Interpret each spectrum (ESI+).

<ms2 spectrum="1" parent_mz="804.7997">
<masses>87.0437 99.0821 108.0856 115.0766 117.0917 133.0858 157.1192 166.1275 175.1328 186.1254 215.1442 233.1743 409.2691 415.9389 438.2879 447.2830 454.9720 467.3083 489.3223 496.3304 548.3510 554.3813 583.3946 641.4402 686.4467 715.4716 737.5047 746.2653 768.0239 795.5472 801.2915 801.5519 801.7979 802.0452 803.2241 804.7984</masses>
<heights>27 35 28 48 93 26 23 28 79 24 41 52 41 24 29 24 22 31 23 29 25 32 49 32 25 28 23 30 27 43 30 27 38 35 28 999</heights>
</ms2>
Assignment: Small ions: 117.0917 C6H13O2+, 87.0437 C4H7O2+. No formula scored well. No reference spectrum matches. Elutes at 7.8 min.

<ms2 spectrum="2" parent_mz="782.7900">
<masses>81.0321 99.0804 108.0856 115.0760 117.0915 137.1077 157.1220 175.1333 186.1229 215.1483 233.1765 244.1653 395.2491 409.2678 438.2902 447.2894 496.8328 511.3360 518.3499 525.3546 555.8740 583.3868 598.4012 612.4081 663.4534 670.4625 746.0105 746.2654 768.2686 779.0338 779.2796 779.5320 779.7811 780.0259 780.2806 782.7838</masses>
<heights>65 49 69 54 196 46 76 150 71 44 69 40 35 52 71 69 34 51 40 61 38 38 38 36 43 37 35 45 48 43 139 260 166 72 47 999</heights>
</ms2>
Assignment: Small ions: 137.1077 C8H13N2+, 117.0915 C6H13O2+, 115.0760 C6H11O2+. No formula scored well. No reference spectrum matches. Elutes at 7.8 min.

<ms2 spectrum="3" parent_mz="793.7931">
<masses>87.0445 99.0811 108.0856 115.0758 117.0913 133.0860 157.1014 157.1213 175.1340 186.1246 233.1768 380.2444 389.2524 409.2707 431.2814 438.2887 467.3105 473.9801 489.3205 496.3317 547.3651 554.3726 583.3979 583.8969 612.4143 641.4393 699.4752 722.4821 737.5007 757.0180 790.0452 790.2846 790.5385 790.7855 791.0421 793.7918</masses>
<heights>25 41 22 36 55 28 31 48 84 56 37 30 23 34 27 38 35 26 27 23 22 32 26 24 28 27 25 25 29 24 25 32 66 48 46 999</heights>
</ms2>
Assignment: Small ions: 157.1014 C12H13+, 117.0913 C6H13O2+, 115.0758 C6H11O2+, 99.0811 C6H11O+, 87.0445 C4H7O2+. No formula scored well. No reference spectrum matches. Elutes at 7.8 min.

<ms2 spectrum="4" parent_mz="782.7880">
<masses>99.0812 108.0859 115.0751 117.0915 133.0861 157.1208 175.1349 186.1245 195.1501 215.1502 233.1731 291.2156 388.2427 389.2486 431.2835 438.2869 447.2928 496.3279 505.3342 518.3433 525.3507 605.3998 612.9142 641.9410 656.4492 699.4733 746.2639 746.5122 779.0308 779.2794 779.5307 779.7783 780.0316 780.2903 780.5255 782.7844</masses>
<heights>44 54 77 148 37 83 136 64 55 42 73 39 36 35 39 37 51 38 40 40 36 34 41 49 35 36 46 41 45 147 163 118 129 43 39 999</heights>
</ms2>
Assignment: Small ions: 117.0915 C6H13O2+, 99.0812 C6H11O+. No formula scored well. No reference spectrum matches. Elutes at 7.8 min.

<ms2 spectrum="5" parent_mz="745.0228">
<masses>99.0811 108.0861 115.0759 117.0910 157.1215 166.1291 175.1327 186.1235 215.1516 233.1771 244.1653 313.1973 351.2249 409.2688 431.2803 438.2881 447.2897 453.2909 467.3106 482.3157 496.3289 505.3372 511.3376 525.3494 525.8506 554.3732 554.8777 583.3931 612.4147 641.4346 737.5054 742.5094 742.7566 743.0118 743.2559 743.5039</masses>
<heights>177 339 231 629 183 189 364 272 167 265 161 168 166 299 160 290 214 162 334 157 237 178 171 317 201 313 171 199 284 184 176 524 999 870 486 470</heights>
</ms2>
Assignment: Small ions: 115.0759 C6H11O2+, 99.0811 C6H11O+. No formula scored well. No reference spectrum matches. Elutes at 7.9 min.

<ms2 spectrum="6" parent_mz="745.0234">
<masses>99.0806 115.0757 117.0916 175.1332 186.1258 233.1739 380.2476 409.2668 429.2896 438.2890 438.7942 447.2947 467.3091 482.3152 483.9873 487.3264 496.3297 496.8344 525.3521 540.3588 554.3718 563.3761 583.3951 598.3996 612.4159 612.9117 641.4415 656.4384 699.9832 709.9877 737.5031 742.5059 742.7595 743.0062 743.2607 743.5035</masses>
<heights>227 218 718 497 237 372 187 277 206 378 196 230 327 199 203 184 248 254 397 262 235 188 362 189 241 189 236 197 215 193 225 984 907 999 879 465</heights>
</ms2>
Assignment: Precursor loses H2O + NH3 to 709.9877. Small ions: 117.0916 C6H13O2+, 115.0757 C6H11O2+, 99.0806 C6H11O+. No formula scored well. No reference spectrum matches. Elutes at 7.9 min.

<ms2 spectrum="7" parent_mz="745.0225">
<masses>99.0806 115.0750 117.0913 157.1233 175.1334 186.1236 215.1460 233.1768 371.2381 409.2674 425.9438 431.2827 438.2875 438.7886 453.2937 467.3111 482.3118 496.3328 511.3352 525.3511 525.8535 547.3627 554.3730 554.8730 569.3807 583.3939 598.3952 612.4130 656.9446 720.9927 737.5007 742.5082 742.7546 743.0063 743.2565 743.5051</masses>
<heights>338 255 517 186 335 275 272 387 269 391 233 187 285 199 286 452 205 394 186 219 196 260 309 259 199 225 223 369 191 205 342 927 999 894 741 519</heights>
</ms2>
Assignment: Small ions: 157.1233 C9H17O2+, 117.0913 C6H13O2+, 99.0806 C6H11O+. No formula scored well. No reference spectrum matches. Elutes at 8.0 min.

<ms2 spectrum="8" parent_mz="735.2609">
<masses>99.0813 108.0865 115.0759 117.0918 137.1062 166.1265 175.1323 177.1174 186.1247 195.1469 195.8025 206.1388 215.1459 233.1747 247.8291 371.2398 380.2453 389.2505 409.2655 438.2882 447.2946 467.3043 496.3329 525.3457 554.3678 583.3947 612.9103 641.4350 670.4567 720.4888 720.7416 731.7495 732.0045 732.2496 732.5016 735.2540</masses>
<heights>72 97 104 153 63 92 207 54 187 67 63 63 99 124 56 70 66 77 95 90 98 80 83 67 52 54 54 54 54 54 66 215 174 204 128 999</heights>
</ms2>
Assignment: Small ions: 117.0918 C6H13O2+, 115.0759 C6H11O2+, 99.0813 C6H11O+. No formula scored well. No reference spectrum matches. Elutes at 8.0 min.

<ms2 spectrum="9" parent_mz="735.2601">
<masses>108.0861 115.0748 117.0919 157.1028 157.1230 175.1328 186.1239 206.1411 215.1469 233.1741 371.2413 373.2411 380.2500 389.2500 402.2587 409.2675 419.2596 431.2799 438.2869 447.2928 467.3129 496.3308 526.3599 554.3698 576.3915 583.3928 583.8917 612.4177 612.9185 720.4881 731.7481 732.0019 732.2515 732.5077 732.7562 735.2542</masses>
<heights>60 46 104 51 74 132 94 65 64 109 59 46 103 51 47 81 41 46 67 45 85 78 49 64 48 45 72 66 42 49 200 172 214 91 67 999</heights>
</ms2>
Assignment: Small ions: 157.1230 C9H17O2+, 117.0919 C6H13O2+. No formula scored well. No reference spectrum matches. Elutes at 8.0 min.

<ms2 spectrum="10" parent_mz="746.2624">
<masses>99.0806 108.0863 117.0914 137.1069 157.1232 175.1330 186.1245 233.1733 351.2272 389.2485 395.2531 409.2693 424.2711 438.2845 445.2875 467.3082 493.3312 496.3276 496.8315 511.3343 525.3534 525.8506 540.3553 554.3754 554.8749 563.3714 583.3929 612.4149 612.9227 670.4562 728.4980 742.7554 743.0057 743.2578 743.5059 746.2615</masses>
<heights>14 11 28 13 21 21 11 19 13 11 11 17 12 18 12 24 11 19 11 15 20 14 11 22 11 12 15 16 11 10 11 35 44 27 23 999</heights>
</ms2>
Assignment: Small ions: 157.1232 C9H17O2+, 137.1069 C8H13N2+, 117.0914 C6H13O2+, 99.0806 C6H11O+. No formula scored well. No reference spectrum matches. Elutes at 8.0 min.

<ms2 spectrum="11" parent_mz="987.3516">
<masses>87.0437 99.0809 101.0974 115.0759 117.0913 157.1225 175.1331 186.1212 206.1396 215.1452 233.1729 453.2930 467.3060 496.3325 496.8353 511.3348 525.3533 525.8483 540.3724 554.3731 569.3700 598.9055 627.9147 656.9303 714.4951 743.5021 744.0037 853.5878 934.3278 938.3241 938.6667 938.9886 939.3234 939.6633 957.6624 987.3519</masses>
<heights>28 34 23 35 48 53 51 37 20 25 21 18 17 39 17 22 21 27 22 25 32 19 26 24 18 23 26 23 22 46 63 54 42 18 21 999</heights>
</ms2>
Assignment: Small ions: 117.0913 C6H13O2+, 115.0759 C6H11O2+, 99.0809 C6H11O+, 87.0437 C4H7O2+. No formula scored well. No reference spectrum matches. Elutes at 8.0 min.

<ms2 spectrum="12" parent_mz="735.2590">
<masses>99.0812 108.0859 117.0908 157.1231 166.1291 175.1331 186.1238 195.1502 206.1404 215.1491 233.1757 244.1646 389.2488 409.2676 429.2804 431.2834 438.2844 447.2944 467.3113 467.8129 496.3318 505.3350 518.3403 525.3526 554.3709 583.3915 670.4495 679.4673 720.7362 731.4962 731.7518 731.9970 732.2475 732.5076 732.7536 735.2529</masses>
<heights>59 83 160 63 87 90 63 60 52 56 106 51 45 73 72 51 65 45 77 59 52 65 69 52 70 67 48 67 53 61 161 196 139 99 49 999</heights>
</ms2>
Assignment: Small ions: 157.1231 C9H17O2+, 99.0812 C6H11O+. No formula scored well. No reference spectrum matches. Elutes at 8.1 min.

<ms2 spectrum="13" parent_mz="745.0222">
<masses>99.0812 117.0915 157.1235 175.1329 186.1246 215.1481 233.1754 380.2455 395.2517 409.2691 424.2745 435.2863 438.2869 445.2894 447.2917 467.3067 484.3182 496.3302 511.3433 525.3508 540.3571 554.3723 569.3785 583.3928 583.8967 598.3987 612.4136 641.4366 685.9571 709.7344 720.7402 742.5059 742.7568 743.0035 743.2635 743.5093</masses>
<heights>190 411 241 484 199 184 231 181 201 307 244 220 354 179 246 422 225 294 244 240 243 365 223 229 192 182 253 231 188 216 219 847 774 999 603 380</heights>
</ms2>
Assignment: Small ions: 117.0915 C6H13O2+, 99.0812 C6H11O+. No formula scored well. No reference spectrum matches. Elutes at 8.1 min.

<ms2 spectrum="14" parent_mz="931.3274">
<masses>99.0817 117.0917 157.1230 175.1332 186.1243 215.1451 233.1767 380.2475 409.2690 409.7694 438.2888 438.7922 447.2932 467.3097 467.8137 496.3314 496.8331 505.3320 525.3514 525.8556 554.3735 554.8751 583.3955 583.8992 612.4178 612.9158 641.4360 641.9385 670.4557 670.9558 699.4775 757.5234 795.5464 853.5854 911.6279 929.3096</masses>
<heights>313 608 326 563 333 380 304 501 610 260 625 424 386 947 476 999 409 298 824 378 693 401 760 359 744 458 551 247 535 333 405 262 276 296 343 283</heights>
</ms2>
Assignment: Small ions: 157.1230 C9H17O2+, 117.0917 C6H13O2+. No formula scored well. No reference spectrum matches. Elutes at 8.1 min.

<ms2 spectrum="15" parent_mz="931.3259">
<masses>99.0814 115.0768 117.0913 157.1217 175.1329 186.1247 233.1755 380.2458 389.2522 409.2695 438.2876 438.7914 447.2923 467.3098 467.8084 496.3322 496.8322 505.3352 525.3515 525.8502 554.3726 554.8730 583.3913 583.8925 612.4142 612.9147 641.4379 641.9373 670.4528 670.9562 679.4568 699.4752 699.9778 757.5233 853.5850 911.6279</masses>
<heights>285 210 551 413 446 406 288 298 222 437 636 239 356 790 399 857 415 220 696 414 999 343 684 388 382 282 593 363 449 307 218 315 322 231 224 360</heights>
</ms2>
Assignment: Small ions: 117.0913 C6H13O2+, 99.0814 C6H11O+. No formula scored well. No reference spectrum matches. Elutes at 8.2 min.

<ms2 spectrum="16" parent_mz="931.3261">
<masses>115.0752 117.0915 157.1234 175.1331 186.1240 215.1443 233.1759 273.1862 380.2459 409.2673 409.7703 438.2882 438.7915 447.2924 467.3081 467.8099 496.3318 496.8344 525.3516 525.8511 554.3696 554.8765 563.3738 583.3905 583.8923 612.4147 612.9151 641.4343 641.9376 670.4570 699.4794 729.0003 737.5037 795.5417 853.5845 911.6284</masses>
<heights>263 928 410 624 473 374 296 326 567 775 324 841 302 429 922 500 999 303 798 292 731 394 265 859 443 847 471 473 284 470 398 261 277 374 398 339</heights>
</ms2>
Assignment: Small ions: 157.1234 C9H17O2+, 117.0915 C6H13O2+. No formula scored well. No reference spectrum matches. Elutes at 8.2 min.

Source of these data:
Species: Escherichia coli
Instrument: impact HD
Study design: An Akkermansia muciniphila biosynthetic gene cluster cloned in a vector (pCap05) was expressed in E. coli BL21. Extracts of BL21 cultures carrying the vector are compared with other cultures, the native Akkermansia, and media blanks to find the cluster's products.
Extract: methanol-water (4:1)
Genotype: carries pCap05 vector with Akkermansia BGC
Strain: BL21
Title: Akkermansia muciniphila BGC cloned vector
